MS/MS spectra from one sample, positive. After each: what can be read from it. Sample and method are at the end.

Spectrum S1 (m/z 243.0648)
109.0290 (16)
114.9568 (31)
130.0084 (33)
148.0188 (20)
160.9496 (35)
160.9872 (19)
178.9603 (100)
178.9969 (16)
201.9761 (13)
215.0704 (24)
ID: Mass differences fit CO to 215.0704. Low-mass fragments fit 109.0290 C6H5O2+. No formula scored well. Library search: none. RT = 748 s

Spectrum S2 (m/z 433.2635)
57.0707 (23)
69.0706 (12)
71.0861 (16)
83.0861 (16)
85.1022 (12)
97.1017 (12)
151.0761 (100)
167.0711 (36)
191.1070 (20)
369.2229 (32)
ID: Low-mass fragments fit 167.0711 C9H11O3+, 151.0761 C9H11O2+, 97.1017 C7H13+, 83.0861 C6H11+, 71.0861 C5H11+, 69.0706 C5H9+. No formula scored well. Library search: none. RT = 749 s

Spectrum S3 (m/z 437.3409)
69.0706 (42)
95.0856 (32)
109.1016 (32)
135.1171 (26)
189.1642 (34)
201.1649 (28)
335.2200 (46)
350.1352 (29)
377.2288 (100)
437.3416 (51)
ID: Assigned ions: 189.1642 C14H21+, 109.1016 C8H13+, 69.0706 C5H9+. Tentative composition C30H45O2+. (p = 0.68). RT = 764 s

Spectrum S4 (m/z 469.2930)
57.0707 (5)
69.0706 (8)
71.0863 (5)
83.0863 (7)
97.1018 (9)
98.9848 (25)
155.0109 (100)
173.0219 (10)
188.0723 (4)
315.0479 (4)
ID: Main product ions: 173.0219 C3H10O6P+, 155.0109 C3H8O5P+, 98.9848 H4O4P+, 97.1018 C7H13+, 83.0863 C6H11+, 69.0706 C5H9+. A weak lead: LPG O-16:1, C22H45O8P, [M+H]+. (p = 0.67). RT = 752 s

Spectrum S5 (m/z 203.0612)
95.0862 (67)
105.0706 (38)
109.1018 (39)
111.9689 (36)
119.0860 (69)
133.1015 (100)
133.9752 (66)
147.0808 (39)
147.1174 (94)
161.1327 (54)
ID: No formula scored well. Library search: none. RT = 760 s

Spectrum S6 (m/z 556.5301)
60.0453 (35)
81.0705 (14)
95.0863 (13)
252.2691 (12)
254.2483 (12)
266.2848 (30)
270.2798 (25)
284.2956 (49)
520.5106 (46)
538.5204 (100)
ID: Mass differences fit 2 H2O to 520.5106. Fragment formulas: 538.5204 C34H68NO3+, 284.2956 C18H38NO+. Probably Cer 34:0;O3, C34H69NO4, as [M+H]+. (p = 0.88). RT = 751 s

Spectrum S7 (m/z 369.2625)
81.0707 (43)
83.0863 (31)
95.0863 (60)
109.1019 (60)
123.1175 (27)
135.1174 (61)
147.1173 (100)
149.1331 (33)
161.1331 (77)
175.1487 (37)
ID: Low-mass fragments fit 161.1331 C12H17+, 149.1331 C11H17+, 147.1173 C11H15+, 135.1174 C10H15+, 109.1019 C8H13+, 95.0863 C7H11+, 83.0863 C6H11+, 81.0707 C6H9+. Tentative formulas, best first: C21H37O5+ (87% of fragment height). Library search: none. RT = 746 s

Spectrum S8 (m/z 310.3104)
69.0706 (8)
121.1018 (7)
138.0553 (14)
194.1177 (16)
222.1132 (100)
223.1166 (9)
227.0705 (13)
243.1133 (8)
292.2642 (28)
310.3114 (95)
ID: Tentative composition C20H40NO+. This spectrum alone may not be enough to confirm it. Some main peaks are unassigned, so the spectrum may be mixed. RT = 745 s

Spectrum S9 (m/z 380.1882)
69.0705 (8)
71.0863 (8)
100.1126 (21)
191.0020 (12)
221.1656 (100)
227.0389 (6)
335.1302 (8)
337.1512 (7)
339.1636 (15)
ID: Low-mass fragments fit 100.1126 C6H14N+, 71.0863 C5H11+, 69.0705 C5H9+. No formula scored well. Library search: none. RT = 765 s

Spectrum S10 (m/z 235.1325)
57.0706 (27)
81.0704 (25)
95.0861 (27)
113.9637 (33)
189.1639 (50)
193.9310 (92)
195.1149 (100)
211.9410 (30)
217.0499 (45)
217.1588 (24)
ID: Low-mass fragments fit 95.0861 C7H11+, 81.0704 C6H9+, 57.0706 C4H9+. No formula scored well. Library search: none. RT = 761 s

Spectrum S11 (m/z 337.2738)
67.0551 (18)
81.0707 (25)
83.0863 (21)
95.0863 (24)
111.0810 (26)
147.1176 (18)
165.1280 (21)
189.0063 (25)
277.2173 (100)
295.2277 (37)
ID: Mass differences fit C3H6 to 295.2277. Main product ions: 295.2277 C18H31O3+, 277.2173 C18H29O2+. Tentative composition C21H37O3+. (p = 0.85). RT = 747 s

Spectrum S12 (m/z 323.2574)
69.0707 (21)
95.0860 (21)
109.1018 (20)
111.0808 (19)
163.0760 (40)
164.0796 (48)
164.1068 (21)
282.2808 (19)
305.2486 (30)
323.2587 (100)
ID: Mass differences fit H2O to 305.2486. Tentative composition C20H35O3+. (p = 0.53). RT = 761 s

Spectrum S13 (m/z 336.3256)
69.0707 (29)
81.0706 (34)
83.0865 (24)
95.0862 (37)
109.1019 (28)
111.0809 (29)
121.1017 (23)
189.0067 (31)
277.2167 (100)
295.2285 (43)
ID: Low-mass fragments fit 121.1017 C9H13+, 111.0809 C7H11O+, 109.1019 C8H13+, 95.0862 C7H11+, 81.0706 C6H9+. No formula scored well. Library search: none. RT = 745 s

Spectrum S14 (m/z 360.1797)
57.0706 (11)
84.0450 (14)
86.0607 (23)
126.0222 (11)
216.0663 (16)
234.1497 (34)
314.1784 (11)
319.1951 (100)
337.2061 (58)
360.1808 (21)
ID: Low-mass fragments fit 86.0607 C4H8NO+, 84.0450 C4H6NO+, 57.0706 C4H9+. No formula scored well. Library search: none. RT = 759 s

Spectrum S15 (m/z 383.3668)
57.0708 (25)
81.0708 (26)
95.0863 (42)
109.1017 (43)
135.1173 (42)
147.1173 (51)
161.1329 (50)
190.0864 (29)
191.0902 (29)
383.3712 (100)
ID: Tentative formulas, best first: C28H47+ (79% of fragment height). If C28H47+: assigned ions: 161.1329 C12H17+, 147.1173 C11H15+, 109.1017 C8H13+. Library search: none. RT = 753 s

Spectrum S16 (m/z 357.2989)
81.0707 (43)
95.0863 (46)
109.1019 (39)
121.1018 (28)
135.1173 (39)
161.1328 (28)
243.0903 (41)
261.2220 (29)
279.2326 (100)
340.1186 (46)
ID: Main product ions: 279.2326 C18H31O2+, 95.0863 C7H11+, 81.0707 C6H9+. Tentative composition C21H41O4+. (p = 0.66). RT = 764 s

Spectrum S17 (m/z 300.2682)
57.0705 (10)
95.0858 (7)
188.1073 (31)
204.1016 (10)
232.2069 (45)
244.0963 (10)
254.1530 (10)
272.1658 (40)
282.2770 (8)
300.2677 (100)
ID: Mass differences fit C5H8 to 232.2069. Low-mass fragments fit 95.0858 C7H11+, 57.0705 C4H9+. No formula scored well. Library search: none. RT = 755 s

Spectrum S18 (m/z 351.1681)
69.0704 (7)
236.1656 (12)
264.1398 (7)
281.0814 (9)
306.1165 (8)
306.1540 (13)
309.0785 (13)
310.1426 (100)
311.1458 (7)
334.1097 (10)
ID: Low-mass fragments fit 69.0704 C5H9+. No formula scored well. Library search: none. RT = 759 s

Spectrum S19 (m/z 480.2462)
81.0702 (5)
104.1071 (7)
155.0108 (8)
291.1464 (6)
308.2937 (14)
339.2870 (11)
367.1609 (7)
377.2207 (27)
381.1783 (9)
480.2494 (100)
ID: Low-mass fragments fit 104.1071 C5H14NO+, 81.0702 C6H9+. Commonly read as 104.1071 (choline), though other structures fit. No formula scored well. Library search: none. RT = 765 s

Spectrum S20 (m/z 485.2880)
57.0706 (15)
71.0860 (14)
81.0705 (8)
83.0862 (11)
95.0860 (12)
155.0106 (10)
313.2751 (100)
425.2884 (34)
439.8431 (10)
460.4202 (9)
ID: Low-mass fragments fit 95.0860 C7H11+, 83.0862 C6H11+, 81.0705 C6H9+, 71.0860 C5H11+, 57.0706 C4H9+. No formula scored well. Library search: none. RT = 754 s

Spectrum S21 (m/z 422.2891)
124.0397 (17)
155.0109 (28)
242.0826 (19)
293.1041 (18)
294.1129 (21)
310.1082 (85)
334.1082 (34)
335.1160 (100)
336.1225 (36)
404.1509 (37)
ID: Low-mass fragments fit 124.0397 C6H6NO2+. No formula scored well. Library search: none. RT = 764 s

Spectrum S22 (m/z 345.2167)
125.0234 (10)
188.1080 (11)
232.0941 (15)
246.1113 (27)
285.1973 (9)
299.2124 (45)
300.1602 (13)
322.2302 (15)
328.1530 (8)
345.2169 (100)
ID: Mass differences fit C2H7N to 300.1602, CH2O2 to 299.2124, C2H4O2 to 285.1973. Low-mass fragments fit 125.0234 C6H5O3+. No formula scored well. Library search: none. RT = 757 s

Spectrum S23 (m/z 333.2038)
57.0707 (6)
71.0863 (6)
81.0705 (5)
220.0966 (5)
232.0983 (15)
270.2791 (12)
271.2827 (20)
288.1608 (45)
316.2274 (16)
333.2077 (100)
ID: Low-mass fragments fit 81.0705 C6H9+, 71.0863 C5H11+, 57.0707 C4H9+. No formula scored well. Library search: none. RT = 749 s

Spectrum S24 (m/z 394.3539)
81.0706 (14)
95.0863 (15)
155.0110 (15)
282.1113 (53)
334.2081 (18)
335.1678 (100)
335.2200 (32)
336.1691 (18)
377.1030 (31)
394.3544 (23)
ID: Low-mass fragments fit 95.0863 C7H11+, 81.0706 C6H9+. No formula scored well. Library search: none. RT = 756 s

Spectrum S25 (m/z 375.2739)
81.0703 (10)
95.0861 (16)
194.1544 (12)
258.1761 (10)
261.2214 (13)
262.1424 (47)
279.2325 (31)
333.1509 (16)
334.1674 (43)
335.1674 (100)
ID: Composition C20H39O6+; not identified further. A better scan would help confirm this. RT = 763 s

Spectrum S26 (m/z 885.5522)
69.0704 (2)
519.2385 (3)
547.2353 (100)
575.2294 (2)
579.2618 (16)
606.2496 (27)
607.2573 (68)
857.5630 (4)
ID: [M+H]+ of C55H72N4O6; a weak lead is Pheophytin-b, C=Cc1c(C)c2cc3nc(c4c5[nH]c(cc6nc(cc1[nH]2)C(C=O)=C6CC)c(C)c5C(=O)C4C(=O)OC)C(CCC(=O)OCC=C(C)CCCC(C)CCCC(C)CCCC(C)C)C3C or something close to it. (p = 0.67). RT = 757 s.
Structure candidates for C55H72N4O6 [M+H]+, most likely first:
  Pheophytin-b, C=Cc1c(C)c2cc3nc(c4c5[nH]c(cc6nc(cc1[nH]2)C(C=O)=C6CC)c(C)c5C(=O)C4C(=O)OC)C(CCC(=O)OCC=C(C)CCCC(C)CCCC(C)CCCC(C)C)C3C: 0.67
  none of these: 0.33

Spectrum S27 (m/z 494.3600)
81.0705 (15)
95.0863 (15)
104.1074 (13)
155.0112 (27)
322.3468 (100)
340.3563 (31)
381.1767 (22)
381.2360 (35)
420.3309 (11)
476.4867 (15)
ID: Peaks explained: 155.0112 C3H8O5P+, 104.1074 C5H14NO+, 95.0863 C7H11+, 81.0705 C6H9+. Composition C25H53NO6P+; not identified further. RT = 753 s

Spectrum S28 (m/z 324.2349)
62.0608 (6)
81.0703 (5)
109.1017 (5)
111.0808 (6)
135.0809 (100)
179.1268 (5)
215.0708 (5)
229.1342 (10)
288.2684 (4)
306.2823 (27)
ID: Low-mass fragments fit 135.0809 C9H11O+, 111.0808 C7H11O+, 81.0703 C6H9+. Tentative formulas, best first: C19H34NOS+ (53% of fragment height). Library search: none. RT = 754 s

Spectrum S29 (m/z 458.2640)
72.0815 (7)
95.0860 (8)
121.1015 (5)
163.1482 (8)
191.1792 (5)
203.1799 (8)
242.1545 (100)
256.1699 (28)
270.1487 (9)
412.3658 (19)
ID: Low-mass fragments fit 95.0860 C7H11+, 72.0815 C4H10N+. No formula scored well. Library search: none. RT = 764 s

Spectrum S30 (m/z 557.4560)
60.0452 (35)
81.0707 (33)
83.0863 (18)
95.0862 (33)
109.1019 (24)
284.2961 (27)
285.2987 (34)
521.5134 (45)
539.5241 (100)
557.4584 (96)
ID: Tentative composition C36H61O4+. This ion alone may not settle the call. Some main peaks are unassigned, so the spectrum may be mixed. RT = 765 s

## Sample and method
Source given for the study: cereal vinegar sediment (food)
MS platform: Q Exactive HF-X
Sample metadata: extract: 80% methanol; method: positive mode, HSS T3, Q Exactive HF-X; material: cereal vinegar sediment
Data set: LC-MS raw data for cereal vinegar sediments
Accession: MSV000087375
